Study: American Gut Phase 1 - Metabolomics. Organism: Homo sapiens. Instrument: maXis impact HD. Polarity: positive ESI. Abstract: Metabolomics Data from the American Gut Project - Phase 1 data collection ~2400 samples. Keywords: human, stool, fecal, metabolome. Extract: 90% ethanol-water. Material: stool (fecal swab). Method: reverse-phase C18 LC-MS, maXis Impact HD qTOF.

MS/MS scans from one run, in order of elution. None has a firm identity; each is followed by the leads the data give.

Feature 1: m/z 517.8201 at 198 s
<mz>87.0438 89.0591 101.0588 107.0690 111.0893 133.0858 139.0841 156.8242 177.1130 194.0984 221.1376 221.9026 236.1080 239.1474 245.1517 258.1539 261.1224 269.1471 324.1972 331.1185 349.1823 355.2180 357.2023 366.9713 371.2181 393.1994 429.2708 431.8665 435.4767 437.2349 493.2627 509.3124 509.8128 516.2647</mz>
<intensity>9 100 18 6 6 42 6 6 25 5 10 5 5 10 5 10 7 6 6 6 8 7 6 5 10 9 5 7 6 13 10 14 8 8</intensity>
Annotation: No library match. Formula: undetermined. By mass alone: 89.0591 C4H9O2+, 87.0438 C4H7O2+. Often a marker: 89.0591 (polyethylene glycol unit); isomers are possible.

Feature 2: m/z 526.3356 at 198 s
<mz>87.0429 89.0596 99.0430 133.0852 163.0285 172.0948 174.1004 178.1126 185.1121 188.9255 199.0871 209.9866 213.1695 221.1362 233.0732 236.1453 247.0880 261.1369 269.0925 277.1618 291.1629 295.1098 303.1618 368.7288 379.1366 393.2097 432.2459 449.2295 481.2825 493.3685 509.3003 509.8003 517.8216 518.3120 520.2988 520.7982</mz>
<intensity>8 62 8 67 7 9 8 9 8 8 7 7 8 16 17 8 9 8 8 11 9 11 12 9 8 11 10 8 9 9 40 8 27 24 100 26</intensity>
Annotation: Tentative composition C26H49NNaO8+. Another ion of the same compound would help confirm this.

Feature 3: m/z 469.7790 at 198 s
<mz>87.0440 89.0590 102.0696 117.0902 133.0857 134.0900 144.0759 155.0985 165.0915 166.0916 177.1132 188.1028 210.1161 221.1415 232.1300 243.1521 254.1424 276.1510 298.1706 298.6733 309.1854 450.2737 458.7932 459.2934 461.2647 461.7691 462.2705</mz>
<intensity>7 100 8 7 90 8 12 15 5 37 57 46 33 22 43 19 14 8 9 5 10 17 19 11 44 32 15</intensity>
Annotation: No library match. Formula: undetermined. By mass alone: 165.0915 C10H13O2+, 144.0759 C5H10N3O2+, 89.0590 C4H9O2+, 87.0440 C4H7O2+. Often a marker: 89.0590 (polyethylene glycol unit); isomers are possible.

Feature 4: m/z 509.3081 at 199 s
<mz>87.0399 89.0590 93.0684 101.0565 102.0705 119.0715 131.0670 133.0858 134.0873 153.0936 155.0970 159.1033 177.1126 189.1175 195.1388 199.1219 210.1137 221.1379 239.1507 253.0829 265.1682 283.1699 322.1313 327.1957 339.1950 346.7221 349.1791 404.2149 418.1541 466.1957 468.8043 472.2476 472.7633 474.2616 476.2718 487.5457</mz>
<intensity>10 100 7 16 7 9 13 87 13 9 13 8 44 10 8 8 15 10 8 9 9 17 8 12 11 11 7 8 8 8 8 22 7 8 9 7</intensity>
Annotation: Tentative composition C26H46NaO8+.
Fragment ions: m/z 221.1379 C10H21O5+ | m/z 177.1126 C8H17O4+ | m/z 133.0858 C6H13O3+ | m/z 89.0590 C4H9O2+

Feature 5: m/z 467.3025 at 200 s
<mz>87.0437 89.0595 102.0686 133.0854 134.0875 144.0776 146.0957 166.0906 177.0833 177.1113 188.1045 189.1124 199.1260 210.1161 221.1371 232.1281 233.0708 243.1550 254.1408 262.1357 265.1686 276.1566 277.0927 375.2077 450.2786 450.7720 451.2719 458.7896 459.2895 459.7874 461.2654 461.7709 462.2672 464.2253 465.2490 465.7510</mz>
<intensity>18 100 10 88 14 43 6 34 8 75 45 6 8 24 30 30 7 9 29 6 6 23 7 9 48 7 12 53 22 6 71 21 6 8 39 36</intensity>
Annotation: Tentative composition C26H43O7+. A better scan would help confirm this.

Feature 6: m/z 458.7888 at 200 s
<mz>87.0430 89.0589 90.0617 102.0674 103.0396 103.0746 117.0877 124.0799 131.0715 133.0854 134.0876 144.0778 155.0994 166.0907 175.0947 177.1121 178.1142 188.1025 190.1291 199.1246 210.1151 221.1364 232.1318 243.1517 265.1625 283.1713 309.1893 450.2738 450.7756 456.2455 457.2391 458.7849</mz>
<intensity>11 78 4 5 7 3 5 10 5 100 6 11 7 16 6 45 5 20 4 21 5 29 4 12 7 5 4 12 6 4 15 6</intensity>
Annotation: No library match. Formula: undetermined. By mass alone: 103.0396 C4H7O3+, 89.0589 C4H9O2+, 87.0430 C4H7O2+. Often a marker: 89.0589 (polyethylene glycol unit); isomers are possible.

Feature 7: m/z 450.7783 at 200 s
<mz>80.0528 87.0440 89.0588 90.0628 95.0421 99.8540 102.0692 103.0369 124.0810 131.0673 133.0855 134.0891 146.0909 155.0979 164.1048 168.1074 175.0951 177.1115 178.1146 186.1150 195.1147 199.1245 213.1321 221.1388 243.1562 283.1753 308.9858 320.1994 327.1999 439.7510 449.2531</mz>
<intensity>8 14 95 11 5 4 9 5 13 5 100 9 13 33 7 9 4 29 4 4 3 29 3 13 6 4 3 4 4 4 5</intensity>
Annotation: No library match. Formula: undetermined. By mass alone: 89.0588 C4H9O2+, 87.0440 C4H7O2+. Often a marker: 89.0588 (polyethylene glycol unit); isomers are possible.

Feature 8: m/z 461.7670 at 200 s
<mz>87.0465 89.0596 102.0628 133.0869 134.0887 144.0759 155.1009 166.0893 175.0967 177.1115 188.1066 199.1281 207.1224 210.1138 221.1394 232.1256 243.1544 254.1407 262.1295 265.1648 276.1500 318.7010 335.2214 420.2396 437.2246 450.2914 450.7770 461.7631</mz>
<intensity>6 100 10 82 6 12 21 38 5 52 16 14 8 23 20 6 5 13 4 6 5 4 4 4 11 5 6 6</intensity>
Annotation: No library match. Formula: undetermined. By mass alone: 144.0759 C5H10N3O2+, 89.0596 C4H9O2+. Often a marker: 89.0596 (polyethylene glycol unit); isomers are possible.

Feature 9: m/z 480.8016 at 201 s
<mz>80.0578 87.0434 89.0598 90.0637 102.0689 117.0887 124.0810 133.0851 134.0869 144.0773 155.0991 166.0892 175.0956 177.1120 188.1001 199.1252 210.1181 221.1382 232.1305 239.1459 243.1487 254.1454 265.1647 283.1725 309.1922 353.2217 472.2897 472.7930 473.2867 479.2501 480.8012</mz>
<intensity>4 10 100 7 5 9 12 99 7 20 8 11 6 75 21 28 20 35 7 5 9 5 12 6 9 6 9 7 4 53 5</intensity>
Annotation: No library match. Formula: undetermined. By mass alone: 89.0598 C4H9O2+, 87.0434 C4H7O2+. Often a marker: 89.0598 (polyethylene glycol unit); isomers are possible.

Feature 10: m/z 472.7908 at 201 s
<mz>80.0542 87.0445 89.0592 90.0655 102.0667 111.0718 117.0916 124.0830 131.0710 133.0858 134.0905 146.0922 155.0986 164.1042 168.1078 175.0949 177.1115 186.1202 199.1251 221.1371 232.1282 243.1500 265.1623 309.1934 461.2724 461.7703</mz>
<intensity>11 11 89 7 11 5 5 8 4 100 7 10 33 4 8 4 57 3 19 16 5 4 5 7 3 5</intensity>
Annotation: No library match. Formula: undetermined. By mass alone: 117.0916 C6H13O2+, 89.0592 C4H9O2+, 87.0445 C4H7O2+. Often a marker: 89.0592 (polyethylene glycol unit); isomers are possible.

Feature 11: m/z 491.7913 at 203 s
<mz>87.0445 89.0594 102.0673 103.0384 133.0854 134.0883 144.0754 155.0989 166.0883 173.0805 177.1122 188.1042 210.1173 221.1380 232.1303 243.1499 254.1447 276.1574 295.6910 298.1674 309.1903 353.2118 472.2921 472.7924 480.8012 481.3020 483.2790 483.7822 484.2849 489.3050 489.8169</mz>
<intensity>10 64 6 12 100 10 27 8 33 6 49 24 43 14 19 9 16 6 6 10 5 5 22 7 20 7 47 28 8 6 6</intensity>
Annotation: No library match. Formula: undetermined. By mass alone: 103.0384 C4H7O3+, 89.0594 C4H9O2+, 87.0445 C4H7O2+. Often a marker: 89.0594 (polyethylene glycol unit); isomers are possible.

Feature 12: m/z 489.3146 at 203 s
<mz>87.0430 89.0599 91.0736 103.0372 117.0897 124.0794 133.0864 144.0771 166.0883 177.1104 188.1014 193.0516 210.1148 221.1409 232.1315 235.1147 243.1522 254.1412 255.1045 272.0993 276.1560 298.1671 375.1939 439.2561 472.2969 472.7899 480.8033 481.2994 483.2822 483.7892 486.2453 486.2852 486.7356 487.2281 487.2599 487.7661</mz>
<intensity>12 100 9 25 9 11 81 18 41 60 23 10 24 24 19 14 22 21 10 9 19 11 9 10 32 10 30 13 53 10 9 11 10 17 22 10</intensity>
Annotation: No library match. Formula: undetermined. By mass alone: 133.0864 C6H13O3+, 89.0599 C4H9O2+, 87.0430 C4H7O2+. Often a marker: 133.0864 (polyethylene glycol unit), 89.0599 (polyethylene glycol unit); isomers are possible.

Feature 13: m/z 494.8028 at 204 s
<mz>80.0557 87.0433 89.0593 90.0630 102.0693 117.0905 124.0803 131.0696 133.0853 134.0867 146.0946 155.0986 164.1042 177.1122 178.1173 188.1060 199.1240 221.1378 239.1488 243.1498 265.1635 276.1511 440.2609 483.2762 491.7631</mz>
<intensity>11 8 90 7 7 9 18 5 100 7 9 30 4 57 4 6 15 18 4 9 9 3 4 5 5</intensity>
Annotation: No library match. Formula: undetermined. By mass alone: 89.0593 C4H9O2+, 87.0433 C4H7O2+. Often a marker: 89.0593 (polyethylene glycol unit); isomers are possible.

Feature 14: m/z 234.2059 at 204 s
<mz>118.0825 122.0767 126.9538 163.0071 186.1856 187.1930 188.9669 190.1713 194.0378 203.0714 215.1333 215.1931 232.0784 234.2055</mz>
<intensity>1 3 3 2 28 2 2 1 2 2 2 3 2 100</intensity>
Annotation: Likely formula C12H27NO3 ([M+H]+, ion C12H28NO3+). A better scan would help confirm this.
Fragment ions: m/z 234.2055 C12H28NO3+ (precursor) | m/z 186.1856 C11H24NO+
Candidates for C12H27NO3 [M+H]+, with the chance of each: N,N-bis(2-hydroxyethyl)octan-1-amine oxide, CCCCCCCC[N+]([O-])(CCO)CCO, p=41% | something else, p=59%

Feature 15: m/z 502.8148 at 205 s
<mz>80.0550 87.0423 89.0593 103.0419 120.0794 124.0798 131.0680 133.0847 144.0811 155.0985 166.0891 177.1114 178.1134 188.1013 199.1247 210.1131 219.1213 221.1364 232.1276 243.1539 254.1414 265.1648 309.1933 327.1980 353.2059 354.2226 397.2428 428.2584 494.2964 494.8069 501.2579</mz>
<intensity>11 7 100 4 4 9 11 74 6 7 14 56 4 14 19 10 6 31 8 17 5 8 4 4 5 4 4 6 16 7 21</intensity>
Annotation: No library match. Formula: undetermined. By mass alone: 144.0811 C10H10N+, 89.0593 C4H9O2+. Often a marker: 89.0593 (polyethylene glycol unit); isomers are possible.

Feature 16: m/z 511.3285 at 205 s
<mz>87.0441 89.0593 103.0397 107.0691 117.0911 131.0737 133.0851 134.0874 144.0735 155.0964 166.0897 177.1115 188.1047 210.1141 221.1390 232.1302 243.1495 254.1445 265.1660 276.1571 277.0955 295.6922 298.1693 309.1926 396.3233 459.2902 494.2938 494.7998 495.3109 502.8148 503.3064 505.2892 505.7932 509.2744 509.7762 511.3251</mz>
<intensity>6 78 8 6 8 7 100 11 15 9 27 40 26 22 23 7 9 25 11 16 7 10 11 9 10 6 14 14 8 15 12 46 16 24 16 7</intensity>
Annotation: Tentative composition C28H47O8+. A better scan would help confirm this.
Fragment ions: m/z 511.3251 C28H47O8+ (precursor) | m/z 117.0911 C6H13O2+ | m/z 107.0691 C4H11O3+ | m/z 103.0397 C4H7O3+ | m/z 87.0441 C4H7O2+
